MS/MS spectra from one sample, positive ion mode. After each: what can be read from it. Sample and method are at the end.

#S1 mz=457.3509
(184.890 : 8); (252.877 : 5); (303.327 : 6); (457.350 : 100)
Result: Ion formula probably C24H50NaO6+. This ion alone may not settle the call. Eluted at 6.3 min.

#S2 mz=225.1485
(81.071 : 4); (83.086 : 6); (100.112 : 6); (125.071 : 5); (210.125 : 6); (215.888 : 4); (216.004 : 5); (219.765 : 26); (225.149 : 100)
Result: The ion is C13H21O3+. This ion alone may not settle the call. Eluted at 4.5 min.

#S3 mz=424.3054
(57.071 : 9) = C4H9+; (74.097 : 100) = C4H12N+; (218.940 : 16); (218.967 : 14); (303.335 : 5)
Result: Ion formula probably C24H42NO5+. (p = 0.72). Eluted at 5.8 min.

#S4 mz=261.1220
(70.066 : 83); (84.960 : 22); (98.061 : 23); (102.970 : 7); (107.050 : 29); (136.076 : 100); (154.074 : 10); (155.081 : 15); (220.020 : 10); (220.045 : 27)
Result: Fragments with one fitting formula: 155.081 C7H11N2O2+, 136.076 C8H10NO+, 107.050 C7H7O+, 70.066 C4H8N+. Commonly read as 136.076 (tyrosine immonium), 70.066 (proline immonium), though other structures fit. Eluted at 8.2 min.

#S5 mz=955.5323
(117.988 : 5); (133.028 : 5) = C8H5O2+; (216.922 : 8); (303.337 : 16); (489.262 : 100) = C29H38NaO5+; (955.518 : 10)
Result: Ion formula probably C58H76NaO10+. This ion alone may not settle the call. (p = 0.67). Eluted at 6.3 min.

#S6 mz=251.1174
(105.070 : 100) = C8H9+; (147.055 : 6) = C8H7N2O+; (219.190 : 17); (251.117 : 40) = precursor
Result: Ion formula probably C16H15N2O+. (p = 0.65). Eluted at 2.9 min.
Ranked candidates for C16H14N2O [M+H]+: 3-[(2-methylphenyl)methyl]quinazolin-4-one, Cc1ccccc1Cn1cnc2ccccc2c1=O 0.17 | none of these 0.83

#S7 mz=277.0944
(61.090 : 2); (69.034 : 28) = C4H5O+; (87.044 : 26) = C4H7O2+; (105.055 : 7) = C4H9O3+; (190.796 : 2); (220.880 : 12); (249.316 : 2); (258.207 : 2); (277.094 : 100) = precursor
Result: Ion formula probably C12H18KN2O3+. This ion alone may not settle the call. (p = 0.83). Eluted at 2.8 min.

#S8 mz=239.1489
(78.905 : 5); (78.953 : 5); (81.070 : 6) = C6H9+; (89.060 : 100) = C4H9O2+; (95.086 : 8) = C7H11+; (123.117 : 7) = C9H15+; (133.065 : 5); (133.086 : 14) = C6H13O3+; (224.836 : 6); (224.859 : 11)
Result: Ion formula probably C10H23O6+. May be an in-source fragment. (p = 0.84). Eluted at 5.9 min.

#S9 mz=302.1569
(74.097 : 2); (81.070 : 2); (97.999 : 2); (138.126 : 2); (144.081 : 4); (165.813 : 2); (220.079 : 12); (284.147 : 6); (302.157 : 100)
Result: Losses from the precursor: H2O to 284.147. Fragments with one fitting formula: 144.081 C10H10N+, 81.070 C6H9+. Eluted at 4.1 min.

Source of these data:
Organism: Escherichia coli
Acquired on: Q Exactive HF
Preparation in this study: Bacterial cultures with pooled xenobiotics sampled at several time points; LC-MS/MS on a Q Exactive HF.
This injection: time: time point 1; method: Q Exactive HF
Project: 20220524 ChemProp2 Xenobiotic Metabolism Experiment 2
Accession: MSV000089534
